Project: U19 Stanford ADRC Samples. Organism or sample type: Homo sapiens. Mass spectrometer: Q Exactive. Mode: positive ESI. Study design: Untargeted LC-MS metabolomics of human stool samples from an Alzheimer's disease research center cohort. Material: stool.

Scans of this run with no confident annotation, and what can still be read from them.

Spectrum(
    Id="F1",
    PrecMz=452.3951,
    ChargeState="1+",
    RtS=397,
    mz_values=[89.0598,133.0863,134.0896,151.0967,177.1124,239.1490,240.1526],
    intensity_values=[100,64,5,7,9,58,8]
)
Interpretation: Likely CCCCCCCCCCCCCCOCCOCCOCCOCCOCCO or a close isomer (C24H50O6, [M+NH4]+). Class: Organooxygen compounds. Confidence 0.74.
Peak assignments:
151.0967 C6H15O4+
239.1490 C10H23O6+
Candidates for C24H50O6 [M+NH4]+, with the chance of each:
CCCCCCCCCCCCCCOCCOCCOCCOCCOCCO 0.74
none of these 0.26

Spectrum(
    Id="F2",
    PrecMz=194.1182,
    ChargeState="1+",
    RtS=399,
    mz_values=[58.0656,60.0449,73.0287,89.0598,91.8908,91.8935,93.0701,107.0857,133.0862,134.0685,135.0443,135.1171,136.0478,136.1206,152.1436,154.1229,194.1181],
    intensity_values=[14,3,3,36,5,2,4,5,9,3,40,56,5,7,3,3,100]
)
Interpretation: Best ion formula, uncertain: C11H16NO2+. Confidence 0.80.
Peak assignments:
58.0656 C3H8N+
60.0449 C2H6NO+
73.0287 C3H5O2+
93.0701 C7H9+
107.0857 C8H11+ (loss of C3H5NO2)
135.0443 C8H7O2+ (loss of C3H9N)
135.1171 C10H15+ (loss of CHNO2)
194.1181 C11H16NO2+ (precursor)
Candidates, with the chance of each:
(3-carboxyphenyl)methyl-trimethylazanium, C[N+](C)(C)Cc1cccc(C(=O)O)c1 as [M]+ 0.30
(4-carboxyphenyl)methyl-trimethylazanium, C[N+](C)(C)Cc1ccc(C(=O)O)cc1 as [M]+ 0.17
1,3-Benzodioxolylbutanamine, CCC(N)Cc1ccc2c(c1)OCO2 as [M+H]+ 0.07
none of these 0.46

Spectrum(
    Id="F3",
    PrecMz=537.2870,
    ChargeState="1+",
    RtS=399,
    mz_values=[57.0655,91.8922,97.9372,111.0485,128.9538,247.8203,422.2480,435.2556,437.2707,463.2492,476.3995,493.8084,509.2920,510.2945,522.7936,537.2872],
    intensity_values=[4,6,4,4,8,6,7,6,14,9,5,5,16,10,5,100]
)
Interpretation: Best ion formula, uncertain: C33H37N4O3+. A better scan would help confirm this.

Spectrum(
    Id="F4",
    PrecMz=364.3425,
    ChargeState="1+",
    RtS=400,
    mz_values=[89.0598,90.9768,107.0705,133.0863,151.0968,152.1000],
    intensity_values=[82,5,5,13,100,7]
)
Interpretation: [M+NH4]+ of C20H42O4; a weak lead is 2-[2-(2-tetradecoxyethoxy)ethoxy]ethanol, CCCCCCCCCCCCCCOCCOCCOCCO or something close to it. Class: Organooxygen compounds. Confidence 0.52.
Peak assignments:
107.0705 C4H11O3+
151.0968 C6H15O4+
Candidates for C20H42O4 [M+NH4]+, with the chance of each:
2-[2-(2-tetradecoxyethoxy)ethoxy]ethanol, CCCCCCCCCCCCCCOCCOCCOCCO 0.52
2-[2-(2-tetradecan-2-yloxyethoxy)ethoxy]ethanol, CCCCCCCCCCCCC(C)OCCOCCOCCO 0.05
none of these 0.43

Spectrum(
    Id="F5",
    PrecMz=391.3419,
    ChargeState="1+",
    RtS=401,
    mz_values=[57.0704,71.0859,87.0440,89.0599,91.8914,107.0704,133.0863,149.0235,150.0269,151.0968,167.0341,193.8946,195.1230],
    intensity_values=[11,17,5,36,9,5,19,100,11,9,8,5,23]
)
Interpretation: The ion is C22H47O5+.

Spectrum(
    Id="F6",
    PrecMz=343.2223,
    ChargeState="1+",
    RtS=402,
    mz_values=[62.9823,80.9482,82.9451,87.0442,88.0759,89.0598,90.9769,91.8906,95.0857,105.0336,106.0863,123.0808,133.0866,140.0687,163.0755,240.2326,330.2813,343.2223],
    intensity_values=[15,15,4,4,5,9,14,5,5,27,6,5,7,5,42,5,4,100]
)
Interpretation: Low-mass fragments fit 133.0866 C6H13O3+, 123.0808 C8H11O+, 106.0863 C4H12NO2+, 95.0857 C7H11+, 89.0598 C4H9O2+, 88.0759 C4H10NO+, 87.0442 C4H7O2+. Commonly read as 133.0866 (polyethylene glycol unit), 89.0598 (polyethylene glycol unit), though other structures fit.

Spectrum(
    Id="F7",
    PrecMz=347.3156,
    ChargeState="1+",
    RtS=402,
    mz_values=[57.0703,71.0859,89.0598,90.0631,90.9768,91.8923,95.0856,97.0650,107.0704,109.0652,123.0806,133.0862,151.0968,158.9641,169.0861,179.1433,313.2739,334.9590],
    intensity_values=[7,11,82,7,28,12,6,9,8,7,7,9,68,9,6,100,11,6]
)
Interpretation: [M+H]+ of C20H42O4; a weak lead is 2-[2-(2-tetradecoxyethoxy)ethoxy]ethanol, CCCCCCCCCCCCCCOCCOCCOCCO or something close to it. Class: Organooxygen compounds. Confidence 0.69.
Peak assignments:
57.0703 C4H9+
71.0859 C5H11+
95.0856 C7H11+
97.0650 C6H9O+
107.0704 C4H11O3+
109.0652 C7H9O+
123.0806 C8H11O+
151.0968 C6H15O4+
179.1433 C12H19O+
313.2739 C19H37O3+ (loss of CH6O)
Candidates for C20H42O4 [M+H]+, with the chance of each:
2-[2-(2-tetradecoxyethoxy)ethoxy]ethanol, CCCCCCCCCCCCCCOCCOCCOCCO 0.69
none of these 0.31

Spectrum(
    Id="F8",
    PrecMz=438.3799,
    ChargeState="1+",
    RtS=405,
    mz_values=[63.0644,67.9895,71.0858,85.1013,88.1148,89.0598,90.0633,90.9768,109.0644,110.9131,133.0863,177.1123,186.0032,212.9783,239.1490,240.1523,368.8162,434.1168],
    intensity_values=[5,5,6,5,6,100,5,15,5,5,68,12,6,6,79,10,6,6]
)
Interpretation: C23H52NO6+; most likely C23H48O6 as [M+NH4]+. No structure assigned. Class: Organooxygen compounds. Confidence 0.88.
Peak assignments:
71.0858 C5H11+
85.1013 C6H13+
109.0644 C7H9O+
239.1490 C10H23O6+
Candidates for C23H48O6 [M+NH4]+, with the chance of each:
2-[2-[2-[2-(2-tridecoxyethoxy)ethoxy]ethoxy]ethoxy]ethanol, CCCCCCCCCCCCCOCCOCCOCCOCCOCCO 0.13
CCCCCCCCCCCC(C)OCCOCCOCCOCCOCCO (in silico) 0.08
CCCCCCCC(CCCCC)OCCOCCOCCOCCOCCO 0.03
none of these 0.76

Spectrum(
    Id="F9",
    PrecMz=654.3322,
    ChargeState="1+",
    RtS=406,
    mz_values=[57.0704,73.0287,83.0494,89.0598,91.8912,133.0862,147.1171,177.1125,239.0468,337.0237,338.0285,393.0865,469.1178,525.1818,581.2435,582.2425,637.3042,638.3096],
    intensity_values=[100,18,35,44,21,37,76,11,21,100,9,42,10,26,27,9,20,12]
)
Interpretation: C33H54NO8P2+; most likely C33H50O8P2 as [M+NH4]+. No structure assigned. Confidence 0.74.
Peak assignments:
57.0704 C4H9+
73.0287 C3H5O2+
83.0494 C5H7O+
147.1171 C11H15+
239.0468 C11H12O4P+
337.0237 C11H15O8P2+
393.0865 C15H23O8P2+
469.1178 C21H27O8P2+
525.1818 C25H35O8P2+
581.2435 C29H43O8P2+ (loss of C4H11N)
Candidates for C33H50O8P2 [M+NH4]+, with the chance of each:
CC(C)(C)c1ccc(OP2(=O)OCC3(CO2)COP(=O)(Oc2ccc(C(C)(C)C)cc2C(C)(C)C)OC3)c(C(C)(C)C)c1 0.39
none of these 0.61

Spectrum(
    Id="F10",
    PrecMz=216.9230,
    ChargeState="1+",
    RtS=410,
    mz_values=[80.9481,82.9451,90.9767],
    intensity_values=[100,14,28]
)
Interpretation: Likely salt cluster ion: C2O2ClF3Na3+. Confidence 0.97.

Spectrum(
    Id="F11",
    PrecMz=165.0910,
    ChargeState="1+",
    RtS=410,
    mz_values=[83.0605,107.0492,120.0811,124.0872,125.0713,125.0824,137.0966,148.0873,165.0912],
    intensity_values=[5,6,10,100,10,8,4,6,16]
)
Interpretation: C10H13O2+; most likely C10H12O2 as [M+H]+. No structure assigned.

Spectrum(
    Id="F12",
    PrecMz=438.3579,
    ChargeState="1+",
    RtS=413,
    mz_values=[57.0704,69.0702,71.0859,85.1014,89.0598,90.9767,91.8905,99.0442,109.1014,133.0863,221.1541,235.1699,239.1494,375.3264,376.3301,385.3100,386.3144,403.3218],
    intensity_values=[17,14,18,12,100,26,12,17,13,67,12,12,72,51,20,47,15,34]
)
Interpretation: C26H48NO4+; most likely C26H44O4 as [M+NH4]+. No structure assigned. A better scan would help confirm this. Confidence 0.91.
Peak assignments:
57.0704 C4H9+
69.0702 C5H9+
71.0859 C5H11+
85.1014 C6H13+
99.0442 C5H7O2+
109.1014 C8H13+
221.1541 C14H21O2+
235.1699 C15H23O2+
375.3264 C25H43O2+ (loss of CH5NO2)
385.3100 C26H41O2+ (loss of 2 H2O + NH3)
403.3218 C26H43O3+ (loss of H2O + NH3)

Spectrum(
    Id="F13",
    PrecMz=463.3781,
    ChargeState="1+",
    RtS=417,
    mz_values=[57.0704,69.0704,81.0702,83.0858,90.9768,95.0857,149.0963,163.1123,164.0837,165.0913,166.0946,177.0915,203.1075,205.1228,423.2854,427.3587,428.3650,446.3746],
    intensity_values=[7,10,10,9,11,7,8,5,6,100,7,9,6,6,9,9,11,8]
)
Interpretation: [M+H]+ of C29H50O4; a weak lead is Cc1c(C)c2c(c(C)c1O)CCC(C)(CCCC(C)CCCC(C)(O)CCCC(C)(C)O)O2 or something close to it. Class: Prenol lipids. Confidence 0.52.
Peak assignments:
57.0704 C4H9+
69.0704 C5H9+
81.0702 C6H9+
83.0858 C6H11+
95.0857 C7H11+
149.0963 C10H13O+
163.1123 C11H15O+
165.0913 C10H13O2+
177.0915 C11H13O2+
203.1075 C13H15O2+
205.1228 C13H17O2+
427.3587 C29H47O2+ (loss of 2 H2O)
428.3650 C29H48O2+•
Candidates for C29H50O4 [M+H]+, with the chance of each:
Cc1c(C)c2c(c(C)c1O)CCC(C)(CCCC(C)CCCC(C)(O)CCCC(C)(C)O)O2 0.39
Cc1c(C)c2c(c(C)c1O)CCC(C)(CCCC(C)CC(O)CC(C)CCCC(C)(C)O)O2 0.06
none of these 0.55

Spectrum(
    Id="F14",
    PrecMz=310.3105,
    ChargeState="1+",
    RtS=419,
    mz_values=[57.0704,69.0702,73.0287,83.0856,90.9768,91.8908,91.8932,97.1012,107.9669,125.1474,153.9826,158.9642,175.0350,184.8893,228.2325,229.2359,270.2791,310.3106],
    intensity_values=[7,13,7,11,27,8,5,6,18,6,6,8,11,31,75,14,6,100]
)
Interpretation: [M+H]+ of C20H39NO; a weak lead is N-cyclohexyltetradecanamide, CCCCCCCCCCCCCC(=O)NC1CCCCC1 or something close to it.

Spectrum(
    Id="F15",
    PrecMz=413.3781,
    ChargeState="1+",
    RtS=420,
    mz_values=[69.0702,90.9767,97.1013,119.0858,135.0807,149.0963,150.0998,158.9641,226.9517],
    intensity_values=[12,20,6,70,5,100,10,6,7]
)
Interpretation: Best ion formula, uncertain: C29H49O+. Confidence 0.50.
Peak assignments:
69.0702 C5H9+
97.1013 C7H13+
119.0858 C9H11+
135.0807 C9H11O+
149.0963 C10H13O+
Candidates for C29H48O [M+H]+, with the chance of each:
CC(C)=CCCC(C)CCCC(C)CCCC1(C)CCc2c(C)cc(C)c(C)c2O1 (in silico) 0.12
none of these 0.88

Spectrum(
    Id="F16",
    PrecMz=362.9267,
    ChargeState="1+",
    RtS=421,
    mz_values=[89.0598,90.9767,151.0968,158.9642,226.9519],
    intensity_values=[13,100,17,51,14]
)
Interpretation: Likely salt cluster ion: C5H5O10Na6+. Confidence 0.94.

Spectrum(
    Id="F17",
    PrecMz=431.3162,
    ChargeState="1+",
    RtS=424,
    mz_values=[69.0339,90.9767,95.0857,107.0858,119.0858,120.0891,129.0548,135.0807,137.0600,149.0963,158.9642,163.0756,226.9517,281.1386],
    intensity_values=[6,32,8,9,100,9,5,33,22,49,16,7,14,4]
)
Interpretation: Best ion formula, uncertain: C27H43O4+. Confidence 0.63.
Peak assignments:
69.0339 C4H5O+
95.0857 C7H11+
107.0858 C8H11+
119.0858 C9H11+
129.0548 C6H9O3+
135.0807 C9H11O+
137.0600 C8H9O2+
149.0963 C10H13O+
163.0756 C10H11O2+

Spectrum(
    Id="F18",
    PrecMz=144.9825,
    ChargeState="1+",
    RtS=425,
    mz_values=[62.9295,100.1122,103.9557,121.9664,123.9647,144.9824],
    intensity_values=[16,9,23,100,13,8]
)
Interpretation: Likely inorganic or metal-containing ion. Confidence 0.80.

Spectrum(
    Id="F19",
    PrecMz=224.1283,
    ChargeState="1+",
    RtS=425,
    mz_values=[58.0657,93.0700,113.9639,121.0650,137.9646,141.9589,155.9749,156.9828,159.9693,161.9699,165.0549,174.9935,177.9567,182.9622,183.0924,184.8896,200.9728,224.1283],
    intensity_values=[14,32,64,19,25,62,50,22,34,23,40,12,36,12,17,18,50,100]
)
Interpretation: Best ion formula, uncertain: C12H18NO3+. A better scan would help confirm this. Much of the strong signal is not assigned to this ion.

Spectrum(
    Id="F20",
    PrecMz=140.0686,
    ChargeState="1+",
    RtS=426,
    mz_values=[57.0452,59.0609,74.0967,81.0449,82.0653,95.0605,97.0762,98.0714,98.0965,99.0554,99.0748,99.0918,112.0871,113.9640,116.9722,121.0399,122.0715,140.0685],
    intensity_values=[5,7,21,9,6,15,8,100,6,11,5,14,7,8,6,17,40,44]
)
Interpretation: Low-mass fragments fit 99.0554 C4H7N2O+, 98.0714 C4H8N3+, 95.0605 C5H7N2+, 81.0449 C4H5N2+, 59.0609 C2H7N2+.

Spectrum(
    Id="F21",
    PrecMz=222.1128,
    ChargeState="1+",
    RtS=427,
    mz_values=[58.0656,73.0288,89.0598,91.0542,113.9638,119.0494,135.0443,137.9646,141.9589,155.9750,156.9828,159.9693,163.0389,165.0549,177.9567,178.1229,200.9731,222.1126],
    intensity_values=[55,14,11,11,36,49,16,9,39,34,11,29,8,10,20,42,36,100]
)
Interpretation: The ion is C12H16NO3+.

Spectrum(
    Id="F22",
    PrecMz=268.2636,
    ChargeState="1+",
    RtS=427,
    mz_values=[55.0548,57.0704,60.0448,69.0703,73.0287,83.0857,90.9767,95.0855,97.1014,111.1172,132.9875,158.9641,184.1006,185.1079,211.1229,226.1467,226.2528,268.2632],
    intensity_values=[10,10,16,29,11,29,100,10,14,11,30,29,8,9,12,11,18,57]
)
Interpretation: Best ion formula, uncertain: C17H34NO+.

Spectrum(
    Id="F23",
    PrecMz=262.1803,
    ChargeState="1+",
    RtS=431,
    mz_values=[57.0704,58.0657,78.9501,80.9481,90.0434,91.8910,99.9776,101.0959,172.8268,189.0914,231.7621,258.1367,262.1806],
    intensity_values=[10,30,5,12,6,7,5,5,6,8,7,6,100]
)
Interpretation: C16H24NO2+; most likely C16H23NO2 as [M+H]+. No structure assigned.

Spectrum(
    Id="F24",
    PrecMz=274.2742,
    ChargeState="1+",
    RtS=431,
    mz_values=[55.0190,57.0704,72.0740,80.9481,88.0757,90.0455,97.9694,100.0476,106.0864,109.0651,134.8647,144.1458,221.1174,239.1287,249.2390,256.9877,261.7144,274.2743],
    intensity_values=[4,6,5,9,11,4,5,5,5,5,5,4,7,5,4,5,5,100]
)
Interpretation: The ion is C16H36NO2+.

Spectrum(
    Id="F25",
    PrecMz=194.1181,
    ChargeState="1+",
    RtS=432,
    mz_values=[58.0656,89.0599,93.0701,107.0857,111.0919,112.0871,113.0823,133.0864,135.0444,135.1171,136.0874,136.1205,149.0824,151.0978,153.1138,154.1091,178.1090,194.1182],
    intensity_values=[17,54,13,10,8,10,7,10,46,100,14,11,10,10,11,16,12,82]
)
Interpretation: Best ion formula, uncertain: C11H16NO2+. The call may need more than this one scan. Confidence 0.75.
Peak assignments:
58.0656 C3H8N+
93.0701 C7H9+
107.0857 C8H11+ (loss of C3H5NO2)
135.0444 C8H7O2+ (loss of C3H9N)
135.1171 C10H15+ (loss of CHNO2)
194.1182 C11H16NO2+ (precursor)
